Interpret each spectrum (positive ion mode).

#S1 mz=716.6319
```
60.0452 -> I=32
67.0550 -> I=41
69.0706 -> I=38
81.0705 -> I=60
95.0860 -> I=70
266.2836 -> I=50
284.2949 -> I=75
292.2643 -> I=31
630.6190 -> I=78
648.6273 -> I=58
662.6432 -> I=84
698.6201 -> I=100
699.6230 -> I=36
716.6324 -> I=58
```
Tentative composition C49H82NO2+. A better scan would help confirm this. RT 10.9 min.
Peak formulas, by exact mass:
- 67.0550: C5H7+
- 69.0706: C5H9+
- 81.0705: C6H9+
- 95.0860: C7H11+
- 266.2836: C18H36N+
- 284.2949: C18H38NO+
- 292.2643: C19H34NO+
- 716.6324: precursor

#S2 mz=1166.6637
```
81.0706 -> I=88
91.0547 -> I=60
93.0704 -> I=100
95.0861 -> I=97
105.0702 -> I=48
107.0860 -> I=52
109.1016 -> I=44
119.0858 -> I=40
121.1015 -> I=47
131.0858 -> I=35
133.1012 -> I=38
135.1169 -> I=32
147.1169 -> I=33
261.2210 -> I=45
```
Fragments with one fitting formula: 147.1169 C11H15+, 135.1169 C10H15+, 133.1012 C10H13+, 131.0858 C10H11+, 121.1015 C9H13+, 119.0858 C9H11+, 109.1016 C8H13+, 107.0860 C8H11+, 105.0702 C8H9+, 95.0861 C7H11+, 93.0704 C7H9+, 91.0547 C7H7+, 81.0706 C6H9+. RT 10.9 min.

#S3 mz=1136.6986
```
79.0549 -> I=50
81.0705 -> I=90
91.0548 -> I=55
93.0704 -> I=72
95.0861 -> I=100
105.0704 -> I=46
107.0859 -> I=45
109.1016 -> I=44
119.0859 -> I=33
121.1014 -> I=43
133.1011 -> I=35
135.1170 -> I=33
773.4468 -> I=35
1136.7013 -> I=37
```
Fragments with one fitting formula: 135.1170 C10H15+, 133.1011 C10H13+, 121.1014 C9H13+, 119.0859 C9H11+, 109.1016 C8H13+, 107.0859 C8H11+, 105.0704 C8H9+, 95.0861 C7H11+, 93.0704 C7H9+, 91.0548 C7H7+, 81.0705 C6H9+, 79.0549 C6H7+. RT 10.9 min.

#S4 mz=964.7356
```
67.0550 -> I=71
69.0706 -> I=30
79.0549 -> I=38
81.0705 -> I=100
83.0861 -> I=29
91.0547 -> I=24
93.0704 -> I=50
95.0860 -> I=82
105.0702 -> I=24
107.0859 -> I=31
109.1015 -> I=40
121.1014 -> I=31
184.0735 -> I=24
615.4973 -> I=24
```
Tentative composition C52H102NO14+. This ion alone may not settle the call. RT 10.9 min.
Peak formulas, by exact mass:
- 67.0550: C5H7+
- 69.0706: C5H9+
- 79.0549: C6H7+
- 81.0705: C6H9+
- 83.0861: C6H11+
- 91.0547: C7H7+
- 93.0704: C7H9+
- 95.0860: C7H11+
- 105.0702: C8H9+
- 107.0859: C8H11+
- 109.1015: C8H13+
- 121.1014: C9H13+
- 184.0735: C9H12O4+•

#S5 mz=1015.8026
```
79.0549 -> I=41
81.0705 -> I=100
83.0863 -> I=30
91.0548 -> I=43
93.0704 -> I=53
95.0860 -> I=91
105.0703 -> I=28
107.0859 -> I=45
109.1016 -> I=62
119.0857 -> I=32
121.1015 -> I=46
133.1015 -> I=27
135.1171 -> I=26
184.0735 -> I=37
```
Fragments with one fitting formula: 135.1171 C10H15+, 133.1015 C10H13+, 121.1015 C9H13+, 119.0857 C9H11+, 109.1016 C8H13+, 107.0859 C8H11+, 105.0703 C8H9+, 95.0860 C7H11+, 93.0704 C7H9+, 91.0548 C7H7+, 83.0863 C6H11+, 81.0705 C6H9+, 79.0549 C6H7+. RT 11.0 min.

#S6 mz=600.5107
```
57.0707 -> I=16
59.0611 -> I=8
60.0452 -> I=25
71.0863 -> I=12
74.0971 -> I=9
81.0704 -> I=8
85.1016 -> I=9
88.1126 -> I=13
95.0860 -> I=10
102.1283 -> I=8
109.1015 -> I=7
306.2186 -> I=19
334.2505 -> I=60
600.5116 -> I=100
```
Fragments with one fitting formula: 109.1015 C8H13+, 102.1283 C6H16N+, 95.0860 C7H11+, 88.1126 C5H14N+, 85.1016 C6H13+, 81.0704 C6H9+, 74.0971 C4H12N+, 71.0863 C5H11+, 60.0452 C2H6NO+, 59.0611 C2H7N2+, 57.0707 C4H9+. Ranked ion formulas (unconfirmed): C35H71NO4P+, score 0.19. RT 11.0 min.

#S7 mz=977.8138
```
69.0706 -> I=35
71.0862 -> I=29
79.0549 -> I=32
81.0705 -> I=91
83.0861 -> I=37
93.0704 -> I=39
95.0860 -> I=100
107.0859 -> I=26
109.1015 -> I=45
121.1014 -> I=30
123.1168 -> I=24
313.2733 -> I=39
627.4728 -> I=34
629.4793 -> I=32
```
Fragments with one fitting formula: 123.1168 C9H15+, 121.1014 C9H13+, 109.1015 C8H13+, 107.0859 C8H11+, 95.0860 C7H11+, 93.0704 C7H9+, 83.0861 C6H11+, 81.0705 C6H9+, 79.0549 C6H7+, 71.0862 C5H11+, 69.0706 C5H9+. RT 11.0 min.

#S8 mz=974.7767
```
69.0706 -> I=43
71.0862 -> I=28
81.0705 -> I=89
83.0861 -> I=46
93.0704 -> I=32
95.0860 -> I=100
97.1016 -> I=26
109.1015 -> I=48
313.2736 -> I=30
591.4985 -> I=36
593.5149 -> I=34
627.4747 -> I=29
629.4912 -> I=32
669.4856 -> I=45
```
Fragments with one fitting formula: 109.1015 C8H13+, 97.1016 C7H13+, 95.0860 C7H11+, 93.0704 C7H9+, 83.0861 C6H11+, 81.0705 C6H9+, 71.0862 C5H11+, 69.0706 C5H9+. RT 11.0 min.

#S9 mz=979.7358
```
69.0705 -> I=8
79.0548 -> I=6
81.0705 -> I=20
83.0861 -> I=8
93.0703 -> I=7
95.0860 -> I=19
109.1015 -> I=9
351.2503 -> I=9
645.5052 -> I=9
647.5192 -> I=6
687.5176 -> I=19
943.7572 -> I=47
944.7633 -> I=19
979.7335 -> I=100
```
Fragments with one fitting formula: 109.1015 C8H13+, 95.0860 C7H11+, 93.0703 C7H9+, 83.0861 C6H11+, 81.0705 C6H9+, 79.0548 C6H7+, 69.0705 C5H9+. RT 11.0 min.

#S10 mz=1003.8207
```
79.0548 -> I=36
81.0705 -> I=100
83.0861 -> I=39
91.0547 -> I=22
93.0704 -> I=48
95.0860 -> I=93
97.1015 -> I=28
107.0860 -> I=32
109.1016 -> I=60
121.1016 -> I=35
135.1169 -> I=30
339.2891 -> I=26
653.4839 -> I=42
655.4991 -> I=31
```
Fragments with one fitting formula: 135.1169 C10H15+, 121.1016 C9H13+, 109.1016 C8H13+, 107.0860 C8H11+, 97.1015 C7H13+, 95.0860 C7H11+, 93.0704 C7H9+, 91.0547 C7H7+, 83.0861 C6H11+, 81.0705 C6H9+, 79.0548 C6H7+. RT 11.0 min.

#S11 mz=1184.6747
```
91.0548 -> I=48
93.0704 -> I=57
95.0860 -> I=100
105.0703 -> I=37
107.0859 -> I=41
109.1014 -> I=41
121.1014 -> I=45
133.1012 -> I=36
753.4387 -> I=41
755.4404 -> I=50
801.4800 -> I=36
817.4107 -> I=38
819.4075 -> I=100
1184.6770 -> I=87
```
Fragments with one fitting formula: 133.1012 C10H13+, 121.1014 C9H13+, 109.1014 C8H13+, 107.0859 C8H11+, 105.0703 C8H9+, 95.0860 C7H11+, 93.0704 C7H9+, 91.0548 C7H7+. RT 11.0 min.

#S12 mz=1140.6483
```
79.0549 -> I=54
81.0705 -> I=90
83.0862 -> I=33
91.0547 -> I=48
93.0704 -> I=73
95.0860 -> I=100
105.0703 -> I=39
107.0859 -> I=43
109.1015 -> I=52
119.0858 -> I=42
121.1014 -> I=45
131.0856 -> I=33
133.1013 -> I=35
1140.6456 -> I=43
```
Fragments with one fitting formula: 133.1013 C10H13+, 131.0856 C10H11+, 121.1014 C9H13+, 119.0858 C9H11+, 109.1015 C8H13+, 107.0859 C8H11+, 105.0703 C8H9+, 95.0860 C7H11+, 93.0704 C7H9+, 91.0547 C7H7+, 83.0862 C6H11+, 81.0705 C6H9+, 79.0549 C6H7+. RT 11.0 min.

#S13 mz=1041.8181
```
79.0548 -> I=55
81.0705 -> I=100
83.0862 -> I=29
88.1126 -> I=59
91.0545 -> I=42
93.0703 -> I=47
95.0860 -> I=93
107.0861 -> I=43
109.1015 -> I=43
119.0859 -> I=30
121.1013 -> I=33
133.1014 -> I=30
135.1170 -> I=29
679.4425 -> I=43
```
Fragments with one fitting formula: 135.1170 C10H15+, 133.1014 C10H13+, 121.1013 C9H13+, 119.0859 C9H11+, 109.1015 C8H13+, 107.0861 C8H11+, 95.0860 C7H11+, 93.0703 C7H9+, 91.0545 C7H7+, 88.1126 C5H14N+, 83.0862 C6H11+, 81.0705 C6H9+, 79.0548 C6H7+. RT 11.0 min.

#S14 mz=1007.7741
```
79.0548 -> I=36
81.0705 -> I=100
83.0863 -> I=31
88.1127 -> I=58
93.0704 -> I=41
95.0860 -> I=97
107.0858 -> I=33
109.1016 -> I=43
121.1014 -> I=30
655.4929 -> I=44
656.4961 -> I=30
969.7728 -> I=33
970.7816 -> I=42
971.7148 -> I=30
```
Fragments with one fitting formula: 121.1014 C9H13+, 109.1016 C8H13+, 107.0858 C8H11+, 95.0860 C7H11+, 93.0704 C7H9+, 88.1127 C5H14N+, 83.0863 C6H11+, 81.0705 C6H9+, 79.0548 C6H7+. RT 11.1 min.

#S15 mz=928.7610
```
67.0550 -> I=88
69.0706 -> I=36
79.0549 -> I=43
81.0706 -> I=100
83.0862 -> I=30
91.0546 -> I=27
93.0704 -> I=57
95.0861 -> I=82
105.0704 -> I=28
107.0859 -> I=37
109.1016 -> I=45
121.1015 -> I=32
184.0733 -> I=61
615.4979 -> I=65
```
Fragments with one fitting formula: 121.1015 C9H13+, 109.1016 C8H13+, 107.0859 C8H11+, 105.0704 C8H9+, 95.0861 C7H11+, 93.0704 C7H9+, 91.0546 C7H7+, 83.0862 C6H11+, 81.0706 C6H9+, 79.0549 C6H7+, 69.0706 C5H9+, 67.0550 C5H7+. RT 11.1 min.

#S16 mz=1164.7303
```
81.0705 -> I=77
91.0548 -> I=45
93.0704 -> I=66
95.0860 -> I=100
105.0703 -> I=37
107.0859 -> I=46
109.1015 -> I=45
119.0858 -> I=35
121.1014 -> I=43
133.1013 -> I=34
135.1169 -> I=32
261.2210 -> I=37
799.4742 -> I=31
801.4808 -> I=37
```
Fragments with one fitting formula: 135.1169 C10H15+, 133.1013 C10H13+, 121.1014 C9H13+, 119.0858 C9H11+, 109.1015 C8H13+, 107.0859 C8H11+, 105.0703 C8H9+, 95.0860 C7H11+, 93.0704 C7H9+, 91.0548 C7H7+, 81.0705 C6H9+. RT 11.1 min.

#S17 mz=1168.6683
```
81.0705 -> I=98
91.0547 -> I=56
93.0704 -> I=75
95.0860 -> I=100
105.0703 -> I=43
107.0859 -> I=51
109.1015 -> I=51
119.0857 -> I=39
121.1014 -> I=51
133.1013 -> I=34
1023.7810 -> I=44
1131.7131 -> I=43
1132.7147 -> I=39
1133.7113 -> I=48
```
Fragments with one fitting formula: 133.1013 C10H13+, 121.1014 C9H13+, 119.0857 C9H11+, 109.1015 C8H13+, 107.0859 C8H11+, 105.0703 C8H9+, 95.0860 C7H11+, 93.0704 C7H9+, 91.0547 C7H7+, 81.0705 C6H9+. RT 11.1 min.

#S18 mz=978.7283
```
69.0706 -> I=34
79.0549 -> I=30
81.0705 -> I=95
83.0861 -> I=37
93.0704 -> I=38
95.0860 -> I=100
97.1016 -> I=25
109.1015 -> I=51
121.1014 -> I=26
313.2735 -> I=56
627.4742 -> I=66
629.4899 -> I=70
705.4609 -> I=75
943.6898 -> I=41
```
Fragments with one fitting formula: 121.1014 C9H13+, 109.1015 C8H13+, 97.1016 C7H13+, 95.0860 C7H11+, 93.0704 C7H9+, 83.0861 C6H11+, 81.0705 C6H9+, 79.0549 C6H7+, 69.0706 C5H9+. RT 11.1 min.

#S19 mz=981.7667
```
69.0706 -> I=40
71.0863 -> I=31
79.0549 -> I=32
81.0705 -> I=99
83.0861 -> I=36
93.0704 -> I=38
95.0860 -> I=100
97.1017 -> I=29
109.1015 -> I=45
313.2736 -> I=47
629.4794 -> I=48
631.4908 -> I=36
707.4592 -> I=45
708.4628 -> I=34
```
Fragments with one fitting formula: 109.1015 C8H13+, 97.1017 C7H13+, 95.0860 C7H11+, 93.0704 C7H9+, 83.0861 C6H11+, 81.0705 C6H9+, 79.0549 C6H7+, 71.0863 C5H11+, 69.0706 C5H9+. RT 11.1 min.

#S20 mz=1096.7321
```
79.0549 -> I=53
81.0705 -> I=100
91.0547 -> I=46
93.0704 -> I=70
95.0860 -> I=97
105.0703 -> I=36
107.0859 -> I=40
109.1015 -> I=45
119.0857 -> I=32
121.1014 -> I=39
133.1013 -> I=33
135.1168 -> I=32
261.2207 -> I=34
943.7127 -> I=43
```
Fragments with one fitting formula: 135.1168 C10H15+, 133.1013 C10H13+, 121.1014 C9H13+, 119.0857 C9H11+, 109.1015 C8H13+, 107.0859 C8H11+, 105.0703 C8H9+, 95.0860 C7H11+, 93.0704 C7H9+, 91.0547 C7H7+, 81.0705 C6H9+, 79.0549 C6H7+. RT 11.1 min.

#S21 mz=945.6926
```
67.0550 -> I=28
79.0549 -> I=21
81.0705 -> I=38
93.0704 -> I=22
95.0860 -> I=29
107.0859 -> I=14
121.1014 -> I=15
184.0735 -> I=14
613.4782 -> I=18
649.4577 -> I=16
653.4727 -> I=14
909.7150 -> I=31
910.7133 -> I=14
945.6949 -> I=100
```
Fragments with one fitting formula: 121.1014 C9H13+, 107.0859 C8H11+, 95.0860 C7H11+, 93.0704 C7H9+, 81.0705 C6H9+, 79.0549 C6H7+, 67.0550 C5H7+. RT 11.1 min.

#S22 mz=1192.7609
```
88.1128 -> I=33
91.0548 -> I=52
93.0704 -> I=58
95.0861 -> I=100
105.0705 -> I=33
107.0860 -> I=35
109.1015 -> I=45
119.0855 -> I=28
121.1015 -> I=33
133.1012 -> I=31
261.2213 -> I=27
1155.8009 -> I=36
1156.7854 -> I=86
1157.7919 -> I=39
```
Losses from the precursor: HCl to 1156.7854. Fragments with one fitting formula: 133.1012 C10H13+, 121.1015 C9H13+, 119.0855 C9H11+, 109.1015 C8H13+, 107.0860 C8H11+, 105.0705 C8H9+, 95.0861 C7H11+, 93.0704 C7H9+, 91.0548 C7H7+, 88.1128 C5H14N+. RT 11.1 min.

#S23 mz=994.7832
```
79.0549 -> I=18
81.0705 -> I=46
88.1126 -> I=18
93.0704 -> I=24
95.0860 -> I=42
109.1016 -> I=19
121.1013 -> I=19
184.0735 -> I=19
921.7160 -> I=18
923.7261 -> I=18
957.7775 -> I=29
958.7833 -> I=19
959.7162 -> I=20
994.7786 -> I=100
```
Fragments with one fitting formula: 121.1013 C9H13+, 109.1016 C8H13+, 95.0860 C7H11+, 93.0704 C7H9+, 88.1126 C5H14N+, 81.0705 C6H9+, 79.0549 C6H7+. RT 11.1 min.

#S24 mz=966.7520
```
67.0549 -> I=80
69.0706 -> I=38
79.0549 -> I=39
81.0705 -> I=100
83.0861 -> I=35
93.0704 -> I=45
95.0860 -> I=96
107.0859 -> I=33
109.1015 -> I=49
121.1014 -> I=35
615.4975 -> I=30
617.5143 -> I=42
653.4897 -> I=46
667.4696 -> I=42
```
Fragments with one fitting formula: 121.1014 C9H13+, 109.1015 C8H13+, 107.0859 C8H11+, 95.0860 C7H11+, 93.0704 C7H9+, 83.0861 C6H11+, 81.0705 C6H9+, 79.0549 C6H7+, 69.0706 C5H9+, 67.0549 C5H7+. RT 11.1 min.

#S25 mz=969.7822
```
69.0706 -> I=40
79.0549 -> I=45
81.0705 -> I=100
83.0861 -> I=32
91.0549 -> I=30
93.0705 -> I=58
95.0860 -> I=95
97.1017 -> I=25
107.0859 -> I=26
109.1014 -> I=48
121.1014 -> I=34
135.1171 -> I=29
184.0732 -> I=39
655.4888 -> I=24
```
Fragments with one fitting formula: 135.1171 C10H15+, 121.1014 C9H13+, 109.1014 C8H13+, 107.0859 C8H11+, 97.1017 C7H13+, 95.0860 C7H11+, 93.0705 C7H9+, 91.0549 C7H7+, 83.0861 C6H11+, 81.0705 C6H9+, 79.0549 C6H7+, 69.0706 C5H9+. RT 11.1 min.

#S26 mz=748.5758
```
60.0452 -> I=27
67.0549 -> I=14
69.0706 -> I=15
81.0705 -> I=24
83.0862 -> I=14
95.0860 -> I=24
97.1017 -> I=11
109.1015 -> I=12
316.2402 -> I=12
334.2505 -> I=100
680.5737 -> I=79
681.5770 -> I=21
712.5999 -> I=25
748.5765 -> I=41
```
Losses from the precursor: HCl to 712.5999. Fragments with one fitting formula: 109.1015 C8H13+, 97.1017 C7H13+, 95.0860 C7H11+, 83.0862 C6H11+, 81.0705 C6H9+, 69.0706 C5H9+, 67.0549 C5H7+, 60.0452 C2H6NO+. RT 11.1 min.

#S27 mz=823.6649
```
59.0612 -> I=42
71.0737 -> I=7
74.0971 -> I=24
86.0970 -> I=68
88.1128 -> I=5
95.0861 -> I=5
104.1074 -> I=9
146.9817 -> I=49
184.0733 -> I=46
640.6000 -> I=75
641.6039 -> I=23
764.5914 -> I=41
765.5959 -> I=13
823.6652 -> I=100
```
Tentative composition C46H93N2NaO6P+. RT 11.1 min.
Peak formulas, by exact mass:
- 59.0612: C2H7N2+
- 74.0971: C4H12N+
- 86.0970: C5H12N+
- 88.1128: C5H14N+
- 95.0861: C7H11+
- 104.1074: C5H14NO+
- 764.5914: C43H84NNaO6P+ loss of C3H9N
- 823.6652: precursor

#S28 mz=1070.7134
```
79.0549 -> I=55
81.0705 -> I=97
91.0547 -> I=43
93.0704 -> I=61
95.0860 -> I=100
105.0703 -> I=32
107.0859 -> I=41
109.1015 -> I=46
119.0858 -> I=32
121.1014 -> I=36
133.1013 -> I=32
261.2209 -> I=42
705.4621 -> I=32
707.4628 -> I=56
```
Fragments with one fitting formula: 133.1013 C10H13+, 121.1014 C9H13+, 119.0858 C9H11+, 109.1015 C8H13+, 107.0859 C8H11+, 105.0703 C8H9+, 95.0860 C7H11+, 93.0704 C7H9+, 91.0547 C7H7+, 81.0705 C6H9+, 79.0549 C6H7+. RT 11.1 min.

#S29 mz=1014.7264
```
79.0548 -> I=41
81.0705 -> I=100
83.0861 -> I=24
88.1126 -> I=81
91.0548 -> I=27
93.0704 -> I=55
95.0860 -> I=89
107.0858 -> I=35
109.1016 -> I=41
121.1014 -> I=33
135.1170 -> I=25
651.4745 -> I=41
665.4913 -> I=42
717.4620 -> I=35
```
Fragments with one fitting formula: 135.1170 C10H15+, 121.1014 C9H13+, 109.1016 C8H13+, 107.0858 C8H11+, 95.0860 C7H11+, 93.0704 C7H9+, 91.0548 C7H7+, 88.1126 C5H14N+, 83.0861 C6H11+, 81.0705 C6H9+, 79.0548 C6H7+. RT 11.1 min.

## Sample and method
Source: Homo sapiens
Material: plasma
Extract: chloroform/methanol (2:1)
Data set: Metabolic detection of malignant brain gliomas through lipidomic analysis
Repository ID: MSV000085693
